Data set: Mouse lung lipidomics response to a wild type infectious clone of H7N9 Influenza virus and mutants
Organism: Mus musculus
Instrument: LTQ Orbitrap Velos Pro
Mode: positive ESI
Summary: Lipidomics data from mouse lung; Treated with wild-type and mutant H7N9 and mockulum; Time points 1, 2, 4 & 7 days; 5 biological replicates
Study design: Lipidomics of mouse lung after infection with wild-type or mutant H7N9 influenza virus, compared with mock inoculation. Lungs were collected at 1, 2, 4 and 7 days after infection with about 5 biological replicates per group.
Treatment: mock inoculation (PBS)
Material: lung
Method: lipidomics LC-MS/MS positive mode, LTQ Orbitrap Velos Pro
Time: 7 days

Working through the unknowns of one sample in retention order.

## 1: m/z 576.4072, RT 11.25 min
559.382 7 C30H55O9+
472.132 7
447.256 11 C22H39O9+
321.240 10
277.215 79 C18H29O2+
259.205 5 C18H27O+
233.189 38 C16H25O+
209.116 13 C12H17O3+
191.105 4
177.111 22 C8H17O4+
175.096 5 C8H15O4+
165.090 36 C10H13O2+
147.080 12 C10H11O+
133.085 100 C6H13O3+
131.070 5 C6H11O3+
121.064 26 C8H9O+
100.111 5
Which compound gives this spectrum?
[M+NH4]+ of C30H54O9; a weak lead is Anapoe-X-114, CC(C)(C)CC(C)(C)c1ccc(OCCOCCOCCOCCOCCOCCOCCOCCO)cc1 or something close to it. Confidence 0.52.
Ranked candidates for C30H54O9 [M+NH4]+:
- Anapoe-X-114, CC(C)(C)CC(C)(C)c1ccc(OCCOCCOCCOCCOCCOCCOCCOCCO)cc1, p=0.36
- not listed, p=0.64

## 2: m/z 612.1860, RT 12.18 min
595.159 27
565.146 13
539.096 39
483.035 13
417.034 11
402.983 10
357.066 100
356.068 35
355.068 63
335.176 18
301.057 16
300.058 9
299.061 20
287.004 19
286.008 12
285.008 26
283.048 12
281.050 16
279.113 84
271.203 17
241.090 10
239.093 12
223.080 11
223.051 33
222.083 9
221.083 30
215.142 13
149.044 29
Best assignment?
Losses from the precursor: NH3 to 595.159. By mass alone: 149.044 C5H9O5+. Formula: undetermined. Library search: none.

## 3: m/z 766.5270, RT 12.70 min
291.230 74 C19H31O2+
289.251 5 C20H33O+
273.220 9 C19H29O+
247.204 60 C17H27O+
209.116 6 C12H17O3+
191.105 5 C12H15O2+
177.111 20 C8H17O4+
175.096 7 C8H15O4+
165.090 16 C10H13O2+
163.111 4 C11H15O+
149.095 8 C10H13O+
147.080 16 C10H11O+
133.085 100 C6H13O3+
131.070 12 C6H11O3+
121.064 18 C8H9O+
Identity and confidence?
[M+NH4]+ of C39H72O13; a weak lead is CCCCCCCCCc1ccc(OCCOCCOCCOCCOCCOCCOCCOCCOCCOCCOCCOCCO)cc1 or something close to it. Likely class: Phenol ethers. Confidence 0.53.
Ranked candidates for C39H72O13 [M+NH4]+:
- CCCCCCCCCc1ccc(OCCOCCOCCOCCOCCOCCOCCOCCOCCOCCOCCOCCO)cc1, p=0.23
- CCC(C)CCC(CC)c1ccc(OCCOCCOCCOCCOCCOCCOCCOCCOCCOCCOCCOCCO)cc1, p=0.04
- CCCCCCC(C)(C)c1ccc(OCCOCCOCCOCCOCCOCCOCCOCCOCCOCCOCCOCCO)cc1, p=0.03
- not listed, p=0.70

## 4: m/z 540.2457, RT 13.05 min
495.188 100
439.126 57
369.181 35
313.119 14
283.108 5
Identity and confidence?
Losses from the precursor: C2H7N to 495.188. Formula candidates: C23H44NO9P2+ (100% of fragment height). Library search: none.

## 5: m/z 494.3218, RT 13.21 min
476.311 100 C24H47NO6P+
439.134 13
184.006 30
104.063 8
What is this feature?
Tentative composition C24H49NO7P+. Confidence 0.50.

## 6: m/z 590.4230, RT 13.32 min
531.244 8
447.259 5 C22H39O9+
335.256 6
291.230 80 C19H31O2+
273.220 6 C19H29O+
247.204 49 C17H27O+
209.116 13 C12H17O3+
191.105 5 C12H15O2+
177.111 21
165.090 30 C10H13O2+
149.095 6 C10H13O+
147.080 14 C10H11O+
133.085 100
131.069 4 C6H11O3+
121.064 29 C8H9O+
104.107 6
Which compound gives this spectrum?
[M+NH4]+ of C31H56O9; a weak lead is CCCCCCCCCc1ccc(OCCOCCOCCOCCOCCOCCOCCOCCO)cc1 or something close to it. Likely class: Phenol ethers. Confidence 0.52.
Ranked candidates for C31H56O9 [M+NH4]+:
- CCCCCCCCCc1ccc(OCCOCCOCCOCCOCCOCCOCCOCCO)cc1, p=0.25
- CCCCCCC(C)(C)c1ccc(OCCOCCOCCOCCOCCOCCOCCOCCO)cc1, p=0.08
- CCCCC(CCCC)c1ccc(OCCOCCOCCOCCOCCOCCOCCOCCO)cc1, p=0.04
- CCC(C)CCC(CC)c1ccc(OCCOCCOCCOCCOCCOCCOCCOCCO)cc1, p=0.04
- not listed, p=0.59

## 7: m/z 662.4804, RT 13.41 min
662.480 18 C35H68NO10+ (precursor)
652.247 6
504.774 5
464.405 5
447.356 5
335.220 5 C20H31O4+
291.230 74 C19H31O2+
273.220 8 C19H29O+
247.204 49 C17H27O+
211.129 7
209.116 11 C12H17O3+
191.108 9
184.920 4
184.072 10
177.111 25
165.090 27 C10H13O2+
149.096 8 C10H13O+
147.080 12 C10H11O+
133.085 100
123.079 4 C8H11O+
121.064 18 C8H9O+
100.112 8
What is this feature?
Likely formula C35H64O10 ([M+NH4]+, ion C35H68NO10+). Confidence 0.84.
Ranked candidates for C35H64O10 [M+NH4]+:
- CCCCCCCCCc1ccc(OCCOCCOCCOCCOCCOCCOCCOCCOCCOCC)cc1, p=0.18
- CCCCCCCCCCCc1ccc(OCCOCCOCCOCCOCCOCCOCCOCCOCCO)cc1 (in silico), p=0.04
- not listed, p=0.78

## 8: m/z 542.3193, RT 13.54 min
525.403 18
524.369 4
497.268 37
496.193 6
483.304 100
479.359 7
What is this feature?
The ion is C26H50NNaO7P+. This scan alone may not settle the call.

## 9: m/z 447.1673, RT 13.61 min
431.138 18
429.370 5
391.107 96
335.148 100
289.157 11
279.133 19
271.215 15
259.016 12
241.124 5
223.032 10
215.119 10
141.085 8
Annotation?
Losses from the precursor: C4H8 to 391.107. Formula candidates: C21H27N4O5S+ (75% of fragment height). If right, neutral C21H26N4O5S, [M+H]+. Under C21H27N4O5S+: assigned ions: 431.138 C20H23N4O5S+, 391.107 C17H19N4O5S+, 335.148 C19H19N4O2+, 279.133 C14H19N2O4+, 271.215 C18H27N2+, 259.016 C12H7N2O3S+, 241.124 C13H21O2S+, 223.032 C13H7N2S+. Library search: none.

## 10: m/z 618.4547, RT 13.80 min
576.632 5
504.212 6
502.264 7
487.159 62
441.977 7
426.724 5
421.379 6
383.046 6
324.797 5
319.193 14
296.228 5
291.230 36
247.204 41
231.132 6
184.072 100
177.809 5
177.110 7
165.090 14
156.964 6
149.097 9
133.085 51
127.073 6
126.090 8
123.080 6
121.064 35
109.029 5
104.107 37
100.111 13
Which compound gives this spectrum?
By mass alone: 133.085 C6H13O3+, 123.080 C8H11O+, 104.107 C5H14NO+, 100.111 C6H14N+. Formula: undetermined. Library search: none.

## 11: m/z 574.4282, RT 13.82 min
574.429 14 C31H60NO8+ (precursor)
529.371 9 C29H53O8+
528.249 5
492.493 4
463.219 9
420.871 4
403.229 19 C20H35O8+
389.303 11
335.256 7
315.178 7 C16H27O6+
291.231 61 C19H31O2+
247.732 5
247.204 28 C17H27O+
221.136 5
211.131 5 C12H19O3+
209.116 15 C12H17O3+
191.106 6 C12H15O2+
188.941 4
184.072 9
177.111 22
165.090 38 C10H13O2+
133.085 100
123.079 4
121.064 31 C8H9O+
111.082 4
106.049 8
104.107 6
100.112 9
Which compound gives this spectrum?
Tentative composition C31H60NO8+. Confidence 0.56.

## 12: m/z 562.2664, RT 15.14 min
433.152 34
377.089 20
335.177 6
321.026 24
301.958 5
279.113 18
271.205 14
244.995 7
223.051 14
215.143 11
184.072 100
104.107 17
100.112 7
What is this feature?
By mass alone: 104.107 C5H14NO+, 100.112 C6H14N+. Formula: undetermined. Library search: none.

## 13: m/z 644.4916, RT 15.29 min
627.065 4
605.705 4
599.439 4
251.765 5
187.179 4
184.072 17 C9H12O4+•
177.111 19 C8H17O4+
142.046 4
133.085 100 C6H13O3+
117.091 13 C6H13O2+
102.992 5
100.112 9
Identity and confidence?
[M+NH4]+ of C32H66O11; a weak lead is CCCCCCCCCCCCOCCOCCOCCOCCOCCOCCOCCOCCOCCOCCO or something close to it. Confidence 0.57.
Ranked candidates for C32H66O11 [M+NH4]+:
- CCCCCCCCCCCCOCCOCCOCCOCCOCCOCCOCCOCCOCCOCCO, p=0.57
- CCCCCCCCOCCOCCOCCOCCOCCOCCOCCOCCOCCOCCOCCCC, p=0.04
- CCCCCCOCCOCCOCCOCCOCCOCCOCCOCCOCCOCCOCCCCCC, p=0.04
- not listed, p=0.35

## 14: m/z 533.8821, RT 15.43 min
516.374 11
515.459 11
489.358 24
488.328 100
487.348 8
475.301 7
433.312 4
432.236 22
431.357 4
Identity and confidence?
Likely inorganic or metal-containing ion. This scan alone may not settle the call. Confidence 0.78.

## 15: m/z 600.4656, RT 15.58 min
547.641 5
494.037 6
375.082 5
339.209 5
184.073 11 C9H12O4+•
177.111 28 C8H17O4+
147.099 6
133.085 100 C6H13O3+
131.068 5
121.846 7
117.091 16 C6H13O2+
111.116 6 C8H15+
109.101 7 C8H13+
100.112 14
94.894 5
Annotation?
Likely Polidocanol, CCCCCCCCCCCCOCCOCCOCCOCCOCCOCCOCCOCCOCCO or a close isomer (C30H62O10, [M+NH4]+). Confidence 0.87.
Ranked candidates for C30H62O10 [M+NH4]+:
- Polidocanol, CCCCCCCCCCCCOCCOCCOCCOCCOCCOCCOCCOCCOCCO, p=0.87
- not listed, p=0.13

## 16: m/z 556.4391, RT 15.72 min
177.112 22 C8H17O4+
133.085 100 C6H13O3+
131.069 4 C6H11O3+
117.090 11 C6H13O2+
100.112 8
What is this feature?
[M+NH4]+ of C28H58O9; a weak lead is Octaethylene glycol monododecyl ether, CCCCCCCCCCCCOCCOCCOCCOCCOCCOCCOCCOCCO or something close to it. Likely class: Organooxygen compounds. Confidence 0.68.
Ranked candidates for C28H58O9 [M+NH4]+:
- Octaethylene glycol monododecyl ether, CCCCCCCCCCCCOCCOCCOCCOCCOCCOCCOCCOCCO, p=0.68
- not listed, p=0.32

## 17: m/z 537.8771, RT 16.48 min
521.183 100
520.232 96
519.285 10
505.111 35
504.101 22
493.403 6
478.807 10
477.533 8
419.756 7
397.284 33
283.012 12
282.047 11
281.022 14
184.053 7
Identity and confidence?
Likely inorganic or metal-containing ion. This scan alone may not settle the call. Confidence 0.78.

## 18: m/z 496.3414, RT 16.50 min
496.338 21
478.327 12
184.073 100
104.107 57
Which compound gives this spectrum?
Formula candidates: C31H46NO4+ (89% of fragment height). If right, neutral C31H45NO4, [M+H]+. Under C31H46NO4+: fragments: 478.327 C31H44NO3+, 104.107 C5H14NO+. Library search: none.

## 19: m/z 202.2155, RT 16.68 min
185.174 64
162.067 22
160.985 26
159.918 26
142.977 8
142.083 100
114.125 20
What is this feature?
Tentative composition C12H28NO+. Much of the strong signal is not assigned to this ion.
